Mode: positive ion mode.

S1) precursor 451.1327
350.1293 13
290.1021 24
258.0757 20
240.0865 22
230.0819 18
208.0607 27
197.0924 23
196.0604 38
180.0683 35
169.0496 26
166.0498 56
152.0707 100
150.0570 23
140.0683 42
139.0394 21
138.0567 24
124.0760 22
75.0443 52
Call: By mass alone: 75.0443 C3H7O2+. tR 36 s.

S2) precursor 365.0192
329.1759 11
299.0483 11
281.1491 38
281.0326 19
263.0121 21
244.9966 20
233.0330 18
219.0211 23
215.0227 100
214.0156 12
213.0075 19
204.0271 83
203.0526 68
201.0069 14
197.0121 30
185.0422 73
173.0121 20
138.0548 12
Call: Candidate ion formulas, none certain: C12H14ClN2O7S+ 0.09. tR 42 s.

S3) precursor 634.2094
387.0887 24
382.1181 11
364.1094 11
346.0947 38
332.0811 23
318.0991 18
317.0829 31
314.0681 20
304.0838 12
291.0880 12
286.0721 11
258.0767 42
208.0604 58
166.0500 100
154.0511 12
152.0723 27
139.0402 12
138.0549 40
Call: Candidate ion formulas, none certain: C37H32NO9+ 0.16. tR 49 s.

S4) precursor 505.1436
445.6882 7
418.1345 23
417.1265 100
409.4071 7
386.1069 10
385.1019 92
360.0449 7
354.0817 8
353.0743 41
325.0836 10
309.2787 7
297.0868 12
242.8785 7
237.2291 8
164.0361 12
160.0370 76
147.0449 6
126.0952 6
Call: No confident match or formula. tR 75 s.

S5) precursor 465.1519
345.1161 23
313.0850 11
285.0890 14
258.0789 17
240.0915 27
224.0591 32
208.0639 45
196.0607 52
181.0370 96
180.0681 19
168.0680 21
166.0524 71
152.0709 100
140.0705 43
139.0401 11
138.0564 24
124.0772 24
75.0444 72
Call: Mass differences fit C6H12O6 to 285.0890. By mass alone: 75.0444 C3H7O2+. tR 79 s.

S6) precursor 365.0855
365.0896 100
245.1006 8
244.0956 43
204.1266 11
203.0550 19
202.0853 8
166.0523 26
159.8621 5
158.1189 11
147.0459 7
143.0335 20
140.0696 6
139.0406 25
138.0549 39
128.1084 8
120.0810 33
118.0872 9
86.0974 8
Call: By mass alone: 120.0810 C8H10N+, 118.0872 C5H12NO2+, 86.0974 C5H12N+. Commonly read as 120.0810 (phenylalanine immonium), 86.0974 (leucine or isoleucine immonium), though other structures fit. tR 90 s.

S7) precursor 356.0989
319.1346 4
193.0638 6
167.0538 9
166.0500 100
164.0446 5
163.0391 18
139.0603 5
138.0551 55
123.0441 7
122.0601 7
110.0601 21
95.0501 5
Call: [M+H-H2O]+ of C15H19NO10; a weak lead is DIMBOA + O-Hex, COc1ccc2c(c1)OC(OC1OC(CO)C(O)C(O)C1O)C(=O)N2O or something close to it. tR 94 s.
Annotated peaks: 95.0501 C6H7O+ | 110.0601 C6H8NO+ | 122.0601 C7H8NO+ | 123.0441 C7H7O2+ | 138.0551 C7H8NO2+ | 163.0391 C9H7O3+ | 166.0500 C8H8NO3+ | 193.0638 C14H9O+
Candidates for C15H19NO10 [M+H-H2O]+, with the chance of each: DIMBOA + O-Hex, COc1ccc2c(c1)OC(OC1OC(CO)C(O)C(O)C1O)C(=O)N2O, p=0.32 | other, p=0.68

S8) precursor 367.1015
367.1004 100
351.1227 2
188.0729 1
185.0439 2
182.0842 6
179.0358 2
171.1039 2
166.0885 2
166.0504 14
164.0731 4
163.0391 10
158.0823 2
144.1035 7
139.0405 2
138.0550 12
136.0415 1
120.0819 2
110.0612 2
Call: By mass alone: 120.0819 C8H10N+, 110.0612 C6H8NO+. tR 97 s.

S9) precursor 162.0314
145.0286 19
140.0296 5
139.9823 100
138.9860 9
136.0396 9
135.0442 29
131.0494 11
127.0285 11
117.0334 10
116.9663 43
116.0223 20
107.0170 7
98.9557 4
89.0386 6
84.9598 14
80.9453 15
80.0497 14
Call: By mass alone: 89.0386 C7H5+, 80.0497 C5H6N+. tR 114 s.

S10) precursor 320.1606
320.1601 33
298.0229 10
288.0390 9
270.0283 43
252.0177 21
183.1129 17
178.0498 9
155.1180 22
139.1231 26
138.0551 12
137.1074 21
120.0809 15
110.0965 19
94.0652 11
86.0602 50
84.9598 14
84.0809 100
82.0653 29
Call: Ion C16H22N3O4+, likely [M+H]+ of C16H21N3O4; structure open. This scan alone may not settle the call. tR 125 s.
Annotated peaks: 82.0653 C5H8N+ | 84.0809 C5H10N+ | 86.0602 C4H8NO+ | 94.0652 C6H8N+ | 110.0965 C7H12N+ | 120.0809 C8H10N+ | 137.1074 C8H13N2+ | 138.0551 C7H8NO2+ | 139.1231 C8H15N2+ | 155.1180 C8H15N2O+ | 178.0498 C9H8NO3+ | 183.1129 C9H15N2O2+ | 320.1601 C16H22N3O4+ precursor
Candidates for C16H21N3O4 [M+H]+, with the chance of each: Gly-Phe-Pro, NCC(=O)NC(Cc1ccccc1)C(=O)N1CCCC1C(=O)O, p=0.33 | Phe-Gly-Pro, NC(Cc1ccccc1)C(=O)NCC(=O)N1CCCC1C(=O)O, p=0.07 | other, p=0.60

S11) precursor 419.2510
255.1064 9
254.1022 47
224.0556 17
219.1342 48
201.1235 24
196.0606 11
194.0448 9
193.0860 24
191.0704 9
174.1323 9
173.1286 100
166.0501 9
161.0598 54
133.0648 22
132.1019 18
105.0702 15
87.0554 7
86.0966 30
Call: Ion C18H35N4O7+, likely [M+H]+ of C18H34N4O7; structure open. This scan alone may not settle the call. tR 137 s.
Annotated peaks: 86.0966 C5H12N+ | 87.0554 C3H7N2O+ | 105.0702 C8H9+ | 132.1019 C6H14NO2+ | 133.0648 C9H9O+ | 161.0598 C10H9O2+ | 166.0501 C8H8NO3+ | 173.1286 C8H17N2O2+ | 191.0704 C11H11O3+ | 193.0860 C11H13O3+ | 194.0448 C9H8NO4+ | 196.0606 C9H10NO4+ | 201.1235 C9H17N2O3+ | 219.1342 C9H19N2O4+ | 224.0556 C10H10NO5+

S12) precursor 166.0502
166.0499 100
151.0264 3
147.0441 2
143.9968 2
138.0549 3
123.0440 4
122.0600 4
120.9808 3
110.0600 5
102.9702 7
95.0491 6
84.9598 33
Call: Ion formula C8H8NO3+; adduct and structure open. Possibly formed in the source. tR 139 s.

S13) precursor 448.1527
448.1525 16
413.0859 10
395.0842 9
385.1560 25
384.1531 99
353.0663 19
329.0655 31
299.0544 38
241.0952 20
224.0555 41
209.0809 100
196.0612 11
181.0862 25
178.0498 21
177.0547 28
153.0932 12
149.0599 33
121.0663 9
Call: Candidate ion formulas, none certain: C21H26N3O6S+ 0.23. tR 139 s.

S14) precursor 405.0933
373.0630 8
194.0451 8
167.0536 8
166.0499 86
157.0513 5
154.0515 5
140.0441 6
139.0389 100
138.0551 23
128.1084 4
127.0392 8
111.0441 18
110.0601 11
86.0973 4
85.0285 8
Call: By mass alone: 85.0285 C4H5O2+. tR 152 s.

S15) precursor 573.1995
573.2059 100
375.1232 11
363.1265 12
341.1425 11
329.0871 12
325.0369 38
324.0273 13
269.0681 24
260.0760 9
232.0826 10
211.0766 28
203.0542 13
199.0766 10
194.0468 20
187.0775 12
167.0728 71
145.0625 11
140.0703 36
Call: Unknown. tR 158 s.

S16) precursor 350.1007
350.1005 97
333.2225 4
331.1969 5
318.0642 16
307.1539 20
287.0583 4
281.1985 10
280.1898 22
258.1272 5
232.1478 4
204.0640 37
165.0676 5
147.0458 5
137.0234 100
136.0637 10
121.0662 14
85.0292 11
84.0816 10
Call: [M+Na]+ of C18H17NO5; a weak lead is N-Coumaroyltyrosine, O=C(C=Cc1ccc(O)cc1)NC(Cc1ccc(O)cc1)C(=O)O or something close to it. tR 166 s.
Annotated peaks: 84.0816 C5H10N+ | 85.0292 C4H5O2+ | 137.0234 C7H5O3+ | 350.1005 C18H17NNaO5+ precursor
Candidates for C18H17NO5 [M+Na]+, with the chance of each: N-Coumaroyltyrosine, O=C(C=Cc1ccc(O)cc1)NC(Cc1ccc(O)cc1)C(=O)O, p=0.20 | other, p=0.80

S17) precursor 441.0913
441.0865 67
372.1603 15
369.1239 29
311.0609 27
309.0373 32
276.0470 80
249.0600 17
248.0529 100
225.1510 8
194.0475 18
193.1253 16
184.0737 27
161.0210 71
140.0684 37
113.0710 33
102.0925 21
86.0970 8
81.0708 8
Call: By mass alone: 113.0710 C5H9N2O+, 102.0925 C5H12NO+, 86.0970 C5H12N+, 81.0708 C6H9+. tR 171 s.

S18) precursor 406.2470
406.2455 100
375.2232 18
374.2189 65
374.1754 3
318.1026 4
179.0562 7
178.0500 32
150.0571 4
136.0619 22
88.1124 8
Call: Mass differences fit CH4O to 374.2189. By mass alone: 88.1124 C5H14N+. tR 171 s.

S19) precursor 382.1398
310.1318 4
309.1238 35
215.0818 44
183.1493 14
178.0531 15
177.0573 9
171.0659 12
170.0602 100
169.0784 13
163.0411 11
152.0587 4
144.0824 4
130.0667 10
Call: Ion C20H20N3O5+, likely [M+H]+ of C20H19N3O5; structure open. tR 174 s.
Annotated peaks: 170.0602 C11H8NO+ | 215.0818 C12H11N2O2+ | 309.1238 C18H17N2O3+ (loss of C2H3NO2)

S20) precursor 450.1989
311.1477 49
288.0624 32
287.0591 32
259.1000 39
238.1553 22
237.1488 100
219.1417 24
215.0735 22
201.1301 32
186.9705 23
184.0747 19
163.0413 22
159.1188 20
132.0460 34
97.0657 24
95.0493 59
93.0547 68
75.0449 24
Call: By mass alone: 97.0657 C6H9O+, 93.0547 C3H9O3+, 75.0449 C3H7O2+. tR 177 s.

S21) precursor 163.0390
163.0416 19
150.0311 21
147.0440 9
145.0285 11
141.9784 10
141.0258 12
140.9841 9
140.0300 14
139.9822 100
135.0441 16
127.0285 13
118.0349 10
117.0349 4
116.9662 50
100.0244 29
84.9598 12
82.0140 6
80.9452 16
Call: Ion formula probably C9H7O3+. Much of the strong signal is not assigned to this ion. tR 178 s.

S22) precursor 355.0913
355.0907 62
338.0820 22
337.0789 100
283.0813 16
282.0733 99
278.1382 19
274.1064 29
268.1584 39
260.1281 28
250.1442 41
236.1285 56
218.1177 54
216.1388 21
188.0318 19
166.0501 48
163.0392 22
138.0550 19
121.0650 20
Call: Mass differences fit H2O to 337.0789. tR 180 s.

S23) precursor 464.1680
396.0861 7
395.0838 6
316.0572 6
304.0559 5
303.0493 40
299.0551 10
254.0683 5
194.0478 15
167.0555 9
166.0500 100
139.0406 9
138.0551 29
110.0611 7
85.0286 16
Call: By mass alone: 110.0611 C6H8NO+, 85.0286 C4H5O2+. tR 180 s.

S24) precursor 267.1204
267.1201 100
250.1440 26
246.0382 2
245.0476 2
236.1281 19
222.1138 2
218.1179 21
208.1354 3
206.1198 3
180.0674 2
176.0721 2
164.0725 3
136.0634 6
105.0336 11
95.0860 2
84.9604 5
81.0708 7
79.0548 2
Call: Ion formula probably C12H20NaO5+. This scan alone may not settle the call. tR 180 s.

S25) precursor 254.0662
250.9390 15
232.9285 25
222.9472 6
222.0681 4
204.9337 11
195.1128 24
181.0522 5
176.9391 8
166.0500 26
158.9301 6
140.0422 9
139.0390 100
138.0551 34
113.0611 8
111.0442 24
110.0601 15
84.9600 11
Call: Ion formula probably C11H12NO6+. tR 184 s.
Annotated peaks: 110.0601 C6H8NO+ | 111.0442 C6H7O2+ | 138.0551 C7H8NO2+ | 139.0390 C7H7O3+ | 166.0500 C8H8NO3+ (loss of C3H4O3)

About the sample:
Organism or sample type: Zea mays
Acquired on: Q-Exactive
Preparation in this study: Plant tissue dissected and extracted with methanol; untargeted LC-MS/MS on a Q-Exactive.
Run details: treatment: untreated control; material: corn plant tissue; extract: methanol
Project: Corn-Bacillus Interaction V
